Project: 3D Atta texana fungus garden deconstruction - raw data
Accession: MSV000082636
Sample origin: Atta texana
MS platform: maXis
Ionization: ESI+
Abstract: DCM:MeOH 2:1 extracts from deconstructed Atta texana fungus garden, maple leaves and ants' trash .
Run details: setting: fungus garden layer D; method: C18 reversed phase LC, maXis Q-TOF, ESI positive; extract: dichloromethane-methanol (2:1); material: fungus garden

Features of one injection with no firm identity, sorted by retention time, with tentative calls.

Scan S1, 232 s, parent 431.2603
MINOR (5–20 %): 161.096 [C11H13O+] 167.106 [C10H15O2+] 183.105 203.105 205.120 209.114 [C10H18NaO3+] 213.124. MAJOR (20–50 %): 125.096 [C8H13O+] 145.099 149.095 [C10H13O+] 165.091 [C10H13O2+] 231.084 [C8H16NaO6+]. DOMINANT (> 50 %): 413.251 [C20H38NaO7+ (H2O lost)] 431.259 [precursor].
-> Ion C20H40NaO8+, likely [M+Na]+ of C20H40O8; structure open. This scan alone may not settle the call.

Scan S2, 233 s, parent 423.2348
MINOR (5–20 %): 121.100 133.102 153.094 159.081 161.095 163.109 [C9H16NaO+] 165.091 [C10H13O2+] 171.114 177.091 [C11H13O2+] 187.110 [C11H16NaO+] 201.122 221.116 [C13H17O3+]. MAJOR (20–50 %): 421.218. DOMINANT (> 50 %): 423.234 [precursor].
-> Ion formula probably C21H36NaO7+.

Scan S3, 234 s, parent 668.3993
TRACE (≤ 5 %): 98.097 [C6H12N+] 153.092 [C9H13O2+]. MINOR (5–20 %): 116.070 [C5H10NO2+] 159.120 665.352. DOMINANT (> 50 %): 158.118 [C8H16NO2+].
-> Ion C35H58NO11+, likely [M+H]+ of C35H57NO11; structure open.
Chance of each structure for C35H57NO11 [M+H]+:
  mycinamicin VI, CCC1OC(=O)C=CC(C)C(OC2OC(C)CC(N(C)C)C2O)C(C)CC(C)C(=O)C=CC=CC1COC1OC(C)C(O)C(O)C1O 22%
  CCC1OC(=O)C=CC(C)C(OC2OC(C)CC(N(C)C)C2O)C(C)CC(C)C(=O)C=CC=CC1OC1OC(C)C(O)C(OC)C1O 12%
  other 66%

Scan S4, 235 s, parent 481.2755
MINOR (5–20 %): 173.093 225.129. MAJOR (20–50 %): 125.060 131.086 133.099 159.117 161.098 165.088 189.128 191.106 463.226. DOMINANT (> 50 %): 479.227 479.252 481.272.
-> Small ions: 159.117 C12H15+, 131.086 C10H11+, 125.060 C7H9O2+.

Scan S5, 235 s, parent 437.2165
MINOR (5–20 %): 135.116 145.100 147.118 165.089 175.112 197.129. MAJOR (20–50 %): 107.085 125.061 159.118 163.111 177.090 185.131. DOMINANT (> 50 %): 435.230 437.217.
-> Ion formula probably C23H33O8+.

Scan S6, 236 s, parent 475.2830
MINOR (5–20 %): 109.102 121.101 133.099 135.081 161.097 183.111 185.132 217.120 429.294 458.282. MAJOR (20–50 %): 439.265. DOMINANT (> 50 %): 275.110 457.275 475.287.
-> Small ions: 135.081 C9H11O+, 109.102 C8H13+.

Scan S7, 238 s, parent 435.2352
MINOR (5–20 %): 121.065 [C8H9O+] 133.101 135.081 [C9H11O+] 145.101 153.091 [C9H13O2+] 159.115 161.097 171.117 [C13H15+] 183.115 187.111 205.123 419.203 [C21H32NaO7+ (CH4 lost)]. MAJOR (20–50 %): 433.221. DOMINANT (> 50 %): 435.233 [precursor].
-> Ion formula probably C22H36NaO7+.

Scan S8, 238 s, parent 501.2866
DOMINANT (> 50 %): 107.085 [C8H11+] 121.101 147.116 [C11H15+] 159.116 [C12H15+] 161.095 [C11H13O+] 161.131 173.132 [C13H17+] 177.090 [C11H13O2+] 187.109 189.127 [C13H17O+] 195.104 213.127 [C15H17O+] 229.123 [C15H17O2+] 483.302.
-> Ion formula probably C29H41O7+. This scan alone may not settle the call.
